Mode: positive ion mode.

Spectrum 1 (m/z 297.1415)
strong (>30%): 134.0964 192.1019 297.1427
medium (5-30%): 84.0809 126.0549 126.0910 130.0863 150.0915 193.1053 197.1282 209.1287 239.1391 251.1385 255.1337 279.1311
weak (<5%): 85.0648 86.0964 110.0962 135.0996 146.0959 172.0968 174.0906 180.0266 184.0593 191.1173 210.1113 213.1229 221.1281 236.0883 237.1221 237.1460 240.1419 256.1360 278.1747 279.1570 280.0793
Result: Precursor loses H2O to 279.1311. Small ions: 134.0964 C9H12N+, 86.0964 C5H12N+, 84.0809 C5H10N+. Commonly read as 84.0809 (lysine or pipecolate immonium), though other structures fit. Ranked ion formulas (unconfirmed): C12H22N2NaO5+ (84% of fragment height). RT = 2.2 min

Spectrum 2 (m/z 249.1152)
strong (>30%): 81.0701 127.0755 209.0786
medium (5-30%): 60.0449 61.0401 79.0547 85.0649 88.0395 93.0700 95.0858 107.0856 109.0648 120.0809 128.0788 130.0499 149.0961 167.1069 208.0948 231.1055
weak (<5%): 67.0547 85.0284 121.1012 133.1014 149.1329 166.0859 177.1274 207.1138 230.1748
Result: Small ions: 127.0755 C7H11O2+, 120.0809 C8H10N+, 107.0856 C8H11+, 95.0858 C7H11+, 93.0700 C7H9+, 85.0649 C5H9O+, 81.0701 C6H9+, 79.0547 C6H7+. RT = 1.9 min

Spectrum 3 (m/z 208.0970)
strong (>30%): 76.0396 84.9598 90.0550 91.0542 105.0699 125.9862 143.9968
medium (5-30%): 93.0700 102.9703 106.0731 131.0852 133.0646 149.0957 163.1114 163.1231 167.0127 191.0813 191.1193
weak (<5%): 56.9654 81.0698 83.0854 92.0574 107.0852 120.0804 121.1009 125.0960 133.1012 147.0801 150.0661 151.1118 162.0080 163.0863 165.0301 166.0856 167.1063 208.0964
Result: Ion C11H14NO3+, likely [M+H]+ of C11H13NO3; structure open. Confidence 0.85. RT = 2.3 min.
Ranked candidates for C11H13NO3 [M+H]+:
- Phenylpropionylglycine, O=C(O)CNC(=O)CCc1ccccc1 0.16
- other 0.84
Peak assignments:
- 76.0396 = C2H6NO2+ (loss of C9H8O)
- 90.0550 = C3H8NO2+ (loss of C8H6O)
- 91.0542 = C7H7+ (loss of C4H7NO3)
- 93.0700 = C7H9+ (loss of C4H5NO3)
- 105.0699 = C8H9+ (loss of C3H5NO3)
- 107.0852 = C8H11+ (loss of C3H3NO3)
- 125.0960 = C8H13O+ (loss of C3HNO2)
- 131.0852 = C10H11+ (loss of CH3NO3)
- 133.0646 = C9H9O+ (loss of C2H5NO2)
- 149.0957 = C10H13O+ (loss of CHNO2)
- 166.0856 = C9H12NO2+ (loss of C2H2O)
- 208.0964 = C11H14NO3+ precursor

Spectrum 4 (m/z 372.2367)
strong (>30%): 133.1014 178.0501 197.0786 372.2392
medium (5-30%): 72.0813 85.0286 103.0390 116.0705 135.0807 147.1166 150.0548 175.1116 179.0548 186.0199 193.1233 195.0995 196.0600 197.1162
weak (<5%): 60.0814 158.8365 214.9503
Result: Small ions: 147.1166 C11H15+, 135.0807 C9H11O+, 133.1014 C10H13+, 116.0705 C5H10NO2+, 103.0390 C4H7O3+, 85.0286 C4H5O2+, 72.0813 C4H10N+, 60.0814 C3H10N+. Commonly read as 85.0286 (the acylcarnitine marker), though other structures fit. RT = 1.9 min

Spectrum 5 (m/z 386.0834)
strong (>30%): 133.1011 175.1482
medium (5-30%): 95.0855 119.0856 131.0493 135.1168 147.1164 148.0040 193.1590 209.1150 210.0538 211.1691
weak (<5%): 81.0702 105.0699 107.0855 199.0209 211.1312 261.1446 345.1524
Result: Small ions: 147.1164 C11H15+, 135.1168 C10H15+, 133.1011 C10H13+, 119.0856 C9H11+, 95.0855 C7H11+. RT = 2.5 min

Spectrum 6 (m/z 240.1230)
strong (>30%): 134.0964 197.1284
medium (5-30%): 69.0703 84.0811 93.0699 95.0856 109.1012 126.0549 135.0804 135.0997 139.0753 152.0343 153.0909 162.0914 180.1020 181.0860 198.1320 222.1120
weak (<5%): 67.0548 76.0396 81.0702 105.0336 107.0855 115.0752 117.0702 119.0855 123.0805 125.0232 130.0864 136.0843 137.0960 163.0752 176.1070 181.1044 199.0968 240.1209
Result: Best ion formula, uncertain: C12H18NO4+. Confidence 0.82. RT = 2.5 min.
Peak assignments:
- 69.0703 = C5H9+ (loss of C7H9NO4)
- 84.0811 = C5H10N+ (loss of C7H8O4)
- 93.0699 = C7H9+ (loss of C5H9NO4)
- 95.0856 = C7H11+ (loss of C5H7NO4)
- 109.1012 = C8H13+ (loss of C4H5NO4)
- 125.0232 = C6H5O3+ (loss of C6H13NO)
- 126.0549 = C6H8NO2+ (loss of C6H10O2)
- 130.0864 = C6H12NO2+ (loss of C6H6O2)
- 134.0964 = C9H12N+ (loss of C3H6O4)
- 135.0804 = C9H11O+ (loss of C3H7NO3)
- 139.0753 = C8H11O2+ (loss of C4H7NO2)
- 152.0343 = C7H6NO3+ (loss of C5H12O)
- 153.0909 = C9H13O2+ (loss of C3H5NO2)
- 162.0914 = C10H12NO+ (loss of C2H6O3)
- 180.1020 = C10H14NO2+ (loss of C2H4O2)
- 181.0860 = C10H13O3+ (loss of C2H5NO)
- 222.1120 = C12H16NO3+ (loss of H2O)
- 240.1209 = C12H18NO4+ precursor

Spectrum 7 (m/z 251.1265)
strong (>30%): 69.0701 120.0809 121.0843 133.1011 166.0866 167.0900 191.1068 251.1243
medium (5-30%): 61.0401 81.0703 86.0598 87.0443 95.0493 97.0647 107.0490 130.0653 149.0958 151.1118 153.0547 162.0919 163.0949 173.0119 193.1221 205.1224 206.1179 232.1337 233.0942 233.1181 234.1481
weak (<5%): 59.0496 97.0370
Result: Small ions: 153.0547 C8H9O3+, 133.1011 C10H13+, 130.0653 C9H8N+, 120.0809 C8H10N+, 95.0493 C6H7O+, 87.0443 C4H7O2+, 86.0598 C4H8NO+, 81.0703 C6H9+, 69.0701 C5H9+. Commonly read as 130.0653 (indole methylene), 120.0809 (phenylalanine immonium), though other structures fit. RT = 2.2 min

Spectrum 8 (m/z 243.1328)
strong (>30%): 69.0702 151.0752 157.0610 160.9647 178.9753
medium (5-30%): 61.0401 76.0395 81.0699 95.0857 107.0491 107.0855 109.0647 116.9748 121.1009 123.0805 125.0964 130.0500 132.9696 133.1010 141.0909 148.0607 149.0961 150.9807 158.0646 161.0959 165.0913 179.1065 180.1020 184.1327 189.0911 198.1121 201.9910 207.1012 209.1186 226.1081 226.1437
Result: Precursor loses CH3NO to 198.1121. Small ions: 157.0610 C6H9N2O3+, 130.0500 C5H8NO3+, 125.0964 C8H13O+, 107.0855 C8H11+, 95.0857 C7H11+, 81.0699 C6H9+, 76.0395 C2H6NO2+, 69.0702 C5H9+. RT = 2.0 min

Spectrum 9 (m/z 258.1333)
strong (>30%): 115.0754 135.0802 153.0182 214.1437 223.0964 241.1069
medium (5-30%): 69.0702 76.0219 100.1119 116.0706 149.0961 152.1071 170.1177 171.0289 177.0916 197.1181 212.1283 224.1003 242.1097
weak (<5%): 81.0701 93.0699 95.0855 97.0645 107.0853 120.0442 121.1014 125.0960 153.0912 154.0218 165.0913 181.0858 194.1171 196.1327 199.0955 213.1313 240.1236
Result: Composition C12H20NO5+; not identified further. Confidence 1.00. RT = 2.3 min.
Peak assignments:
- 69.0702 = C5H9+ (loss of C7H11NO5)
- 81.0701 = C6H9+ (loss of C6H11NO5)
- 93.0699 = C7H9+ (loss of C5H11NO5)
- 107.0853 = C8H11+ (loss of C4H9NO5)
- 115.0754 = C6H11O2+ (loss of C6H9NO3)
- 121.1014 = C9H13+ (loss of C3H7NO5)
- 125.0960 = C8H13O+ (loss of C4H7NO4)
- 135.0802 = C9H11O+ (loss of C3H9NO4)
- 149.0961 = C10H13O+ (loss of C2H7NO4)
- 152.1071 = C9H14NO+ (loss of C3H6O4)
- 170.1177 = C9H16NO2+ (loss of C3H4O3)
- 171.0289 = C7H7O5+ (loss of C5H13N)
- 177.0916 = C11H13O2+ (loss of CH7NO3)
- 181.0858 = C10H13O3+ (loss of C2H7NO2)
- 194.1171 = C11H16NO2+ (loss of CH2O2 + H2O)
- 196.1327 = C11H18NO2+ (loss of CH2O3)
- 197.1181 = C11H17O3+ (loss of CH3NO2)
- 199.0955 = C10H15O4+ (loss of C2H5NO)
- 212.1283 = C11H18NO3+ (loss of CH2O2)
- 214.1437 = C11H20NO3+ (loss of CO2)
- 223.0964 = C12H15O4+ (loss of H2O + NH3)
- 241.1069 = C12H17O5+ (loss of NH3)

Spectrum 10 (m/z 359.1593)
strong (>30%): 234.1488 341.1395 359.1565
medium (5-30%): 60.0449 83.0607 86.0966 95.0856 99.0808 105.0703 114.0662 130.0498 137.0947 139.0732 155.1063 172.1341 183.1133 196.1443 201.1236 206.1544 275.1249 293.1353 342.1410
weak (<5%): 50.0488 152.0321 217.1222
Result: Small ions: 172.1341 C9H18NO2+, 130.0498 C5H8NO3+, 114.0662 C4H8N3O+, 105.0703 C8H9+, 99.0808 C6H11O+, 95.0856 C7H11+, 86.0966 C5H12N+, 83.0607 C4H7N2+, 60.0449 C2H6NO+. RT = 2.4 min

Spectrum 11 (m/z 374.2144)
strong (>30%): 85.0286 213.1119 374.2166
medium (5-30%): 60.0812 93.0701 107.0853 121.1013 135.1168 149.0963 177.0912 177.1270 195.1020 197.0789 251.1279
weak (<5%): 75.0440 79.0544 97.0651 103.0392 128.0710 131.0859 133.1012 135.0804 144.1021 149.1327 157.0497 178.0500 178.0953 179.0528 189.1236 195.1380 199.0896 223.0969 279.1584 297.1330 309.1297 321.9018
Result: Small ions: 149.0963 C10H13O+, 144.1021 C7H14NO2+, 135.1168 C10H15+, 133.1012 C10H13+, 131.0859 C10H11+, 128.0710 C6H10NO2+, 121.1013 C9H13+, 107.0853 C8H11+, 103.0392 C4H7O3+, 97.0651 C6H9O+, 93.0701 C7H9+, 85.0286 C4H5O2+, 60.0812 C3H10N+. Commonly read as 85.0286 (the acylcarnitine marker), though other structures fit. RT = 1.9 min

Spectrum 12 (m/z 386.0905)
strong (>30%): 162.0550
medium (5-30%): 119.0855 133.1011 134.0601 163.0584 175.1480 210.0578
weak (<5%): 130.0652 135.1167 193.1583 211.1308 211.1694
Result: Precursor loses C6H8O6 to 210.0578. Small ions: 133.1011 C10H13+, 119.0855 C9H11+. RT = 2.1 min

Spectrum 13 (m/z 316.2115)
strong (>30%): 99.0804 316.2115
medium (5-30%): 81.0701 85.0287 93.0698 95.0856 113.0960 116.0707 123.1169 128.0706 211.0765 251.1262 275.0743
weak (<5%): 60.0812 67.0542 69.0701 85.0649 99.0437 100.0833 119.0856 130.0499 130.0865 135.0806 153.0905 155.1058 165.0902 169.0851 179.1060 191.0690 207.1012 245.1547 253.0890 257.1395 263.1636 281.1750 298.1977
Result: Ion C16H30NO5+, likely [M+H]+ of C16H29NO5; structure open. Confidence 0.83. RT = 2.3 min.
Peak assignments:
- 60.0812 = C3H10N+
- 67.0542 = C5H7+
- 69.0701 = C5H9+
- 81.0701 = C6H9+
- 85.0287 = C4H5O2+
- 85.0649 = C5H9O+
- 93.0698 = C7H9+
- 95.0856 = C7H11+
- 99.0437 = C5H7O2+
- 99.0804 = C6H11O+
- 113.0960 = C7H13O+
- 116.0707 = C5H10NO2+
- 119.0856 = C9H11+ (loss of C7H19NO5)
- 123.1169 = C9H15+ (loss of C7H15NO5)
- 128.0706 = C6H10NO2+ (loss of C10H20O3)
- 130.0499 = C5H8NO3+ (loss of C11H22O2)
- 130.0865 = C6H12NO2+ (loss of C10H18O3)
- 135.0806 = C9H11O+ (loss of C7H19NO4)
- 153.0905 = C9H13O2+ (loss of C7H17NO3)
- 155.1058 = C9H15O2+ (loss of C7H15NO3)
- 165.0902 = C10H13O2+ (loss of C6H17NO3)
- 169.0851 = C9H13O3+ (loss of C7H17NO2)
- 245.1547 = C16H21O2+ (loss of H9NO3)
- 257.1395 = C13H21O5+ (loss of C3H9N)
- 263.1636 = C16H23O3+ (loss of 2 H2O + NH3)
- 281.1750 = C16H25O4+ (loss of H2O + NH3)
- 316.2115 = C16H30NO5+ precursor

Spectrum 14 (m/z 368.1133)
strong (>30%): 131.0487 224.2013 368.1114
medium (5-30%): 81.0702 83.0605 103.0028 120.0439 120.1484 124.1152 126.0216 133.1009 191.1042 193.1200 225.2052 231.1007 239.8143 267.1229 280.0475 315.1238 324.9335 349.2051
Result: Small ions: 133.1009 C10H13+, 103.0028 C3H3O4+, 83.0605 C4H7N2+, 81.0702 C6H9+. RT = 2.5 min

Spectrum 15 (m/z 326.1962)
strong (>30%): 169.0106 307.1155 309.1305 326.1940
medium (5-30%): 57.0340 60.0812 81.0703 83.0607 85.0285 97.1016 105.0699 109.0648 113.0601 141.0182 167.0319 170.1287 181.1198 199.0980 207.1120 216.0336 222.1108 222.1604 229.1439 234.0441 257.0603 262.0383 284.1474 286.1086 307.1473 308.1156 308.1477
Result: Best ion formula, uncertain: C17H28NO5+. Another ion of the same compound would help confirm this. RT = 2.3 min

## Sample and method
Organism or sample type: Rattus norvegicus
Instrument: Q Exactive
Preparation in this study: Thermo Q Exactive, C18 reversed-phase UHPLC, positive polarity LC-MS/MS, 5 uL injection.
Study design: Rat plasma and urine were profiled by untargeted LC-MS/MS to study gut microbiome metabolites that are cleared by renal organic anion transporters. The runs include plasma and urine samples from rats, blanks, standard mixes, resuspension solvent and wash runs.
Material: urine
Method: C18 RP-UHPLC, Q Exactive, positive mode
Accession: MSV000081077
